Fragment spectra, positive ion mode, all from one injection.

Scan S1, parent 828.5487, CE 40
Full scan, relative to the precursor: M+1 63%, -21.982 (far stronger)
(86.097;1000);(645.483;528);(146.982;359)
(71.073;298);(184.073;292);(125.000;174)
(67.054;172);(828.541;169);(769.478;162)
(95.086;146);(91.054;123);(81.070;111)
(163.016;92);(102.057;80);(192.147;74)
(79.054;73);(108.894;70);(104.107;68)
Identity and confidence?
Ion C46H80NNaO8P+, likely [M+Na]+ of C46H80NO8P; structure open. Likely class: Glycerophospholipids. tR 1010 s.
Assigned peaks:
828.541 C46H80NNaO8P+ (precursor)
769.478 C43H71NaO8P+
146.982 C2H5NaO4P+
104.107 C5H14NO+
95.086 C7H11+
91.054 C7H7+
86.097 C5H12N+
81.070 C6H9+
79.054 C6H7+
67.054 C5H7+

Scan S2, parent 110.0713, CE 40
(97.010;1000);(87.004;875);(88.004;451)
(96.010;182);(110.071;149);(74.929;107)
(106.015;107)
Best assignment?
Ion C5H8N3+, likely [M+H]+ of C5H7N3; structure open. Much of the strong signal is not assigned to this ion. The spectrum may be mixed. tR 1012 s.

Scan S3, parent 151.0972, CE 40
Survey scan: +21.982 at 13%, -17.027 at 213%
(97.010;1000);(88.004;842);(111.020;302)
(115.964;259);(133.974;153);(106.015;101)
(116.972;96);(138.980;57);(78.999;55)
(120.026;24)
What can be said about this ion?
Best ion formula, uncertain: C7H11N4+. This ion alone may not settle the call. Much of the strong signal is not assigned to this ion. tR 1013 s.

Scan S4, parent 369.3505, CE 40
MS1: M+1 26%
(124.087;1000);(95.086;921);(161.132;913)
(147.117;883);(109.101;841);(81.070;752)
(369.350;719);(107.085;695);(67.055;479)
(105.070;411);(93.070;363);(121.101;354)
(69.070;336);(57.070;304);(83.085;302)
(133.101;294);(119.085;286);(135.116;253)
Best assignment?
Composition C27H45+; not identified further. Likely class: Steroids and steroid derivatives. tR 1014 s.
Possible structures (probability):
Cholestan-3-One, CC(C)CCCC(C)C1CCC2C3CCC4CC(=O)CCC4(C)C3CCC12C as [M+H-H2O]+ (0.18)
5-beta-cholestan-3-beta,6-beta-diol, CC(C)CCCC(C)C1CCC2C3CC(O)C4CC(O)CCC4(C)C3CCC12C as [M+H-2H2O]+ (0.07)
5beta-cholestane-3alpha,7alpha-diol, CC(C)CCCC(C)C1CCC2C3C(O)CC4CC(O)CCC4(C)C3CCC12C as [M+H-2H2O]+ (0.06)
5alpha-Hydroxycholesterol, CC(C)CCCC(C)C1CCC2C3CCC4(O)CC(O)CCC4(C)C3CCC12C as [M+H-2H2O]+ (0.06)
CC(C)CCCC(C)C1CCC2C3CCC4CC(O)CC(O)C4(C)C3CCC12C as [M+H-2H2O]+ (0.05)
something else (0.58)
Assigned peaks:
369.350 C27H45+ (precursor)
161.132 C12H17+
147.117 C11H15+
135.116 C10H15+
133.101 C10H13+
121.101 C9H13+
119.085 C9H11+
109.101 C8H13+
107.085 C8H11+
105.070 C8H9+
95.086 C7H11+
93.070 C7H9+
83.085 C6H11+
81.070 C6H9+
69.070 C5H9+
67.055 C5H7+
57.070 C4H9+

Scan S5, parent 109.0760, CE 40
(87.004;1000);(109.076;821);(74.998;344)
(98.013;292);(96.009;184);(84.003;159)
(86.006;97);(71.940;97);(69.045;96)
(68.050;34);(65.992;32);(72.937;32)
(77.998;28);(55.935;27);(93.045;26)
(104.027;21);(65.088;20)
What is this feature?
Best ion formula, uncertain: C6H9N2+. The call may need more than this one scan. Much of the strong signal is not assigned to this ion. The spectrum may be mixed. tR 1018 s.

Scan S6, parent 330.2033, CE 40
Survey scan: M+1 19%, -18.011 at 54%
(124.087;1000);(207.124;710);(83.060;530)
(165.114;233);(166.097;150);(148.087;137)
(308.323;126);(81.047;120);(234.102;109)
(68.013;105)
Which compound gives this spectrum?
Best ion formula, uncertain: C16H24N7O+. This ion alone may not settle the call. tR 1019 s.
Assigned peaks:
207.124 C10H15N4O+
166.097 C8H12N3O+
165.114 C8H13N4+
148.087 C8H10N3+
124.087 C6H10N3+
83.060 C4H7N2+
68.013 C3H2NO+

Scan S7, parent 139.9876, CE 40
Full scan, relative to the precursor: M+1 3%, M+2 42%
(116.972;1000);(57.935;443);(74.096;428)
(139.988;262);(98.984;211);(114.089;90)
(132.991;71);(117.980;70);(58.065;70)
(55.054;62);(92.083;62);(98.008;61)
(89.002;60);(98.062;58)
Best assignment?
Reads as inorganic or metal-containing ion. tR 1020 s.

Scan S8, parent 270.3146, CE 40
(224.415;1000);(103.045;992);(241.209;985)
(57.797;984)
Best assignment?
Best ion formula, uncertain: C18H40N+. This scan alone may not settle the call. Much of the strong signal is not assigned to this ion. tR 1021 s.

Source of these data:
Organism: Canis lupus familiaris
MS platform: Thermo Q Exactive Orbitrap
Material: serum
Sample: chromatography: Reversed phase; ACE Excel 2 C18-PFP (100 x 2.1mm, 2um)
Dataset: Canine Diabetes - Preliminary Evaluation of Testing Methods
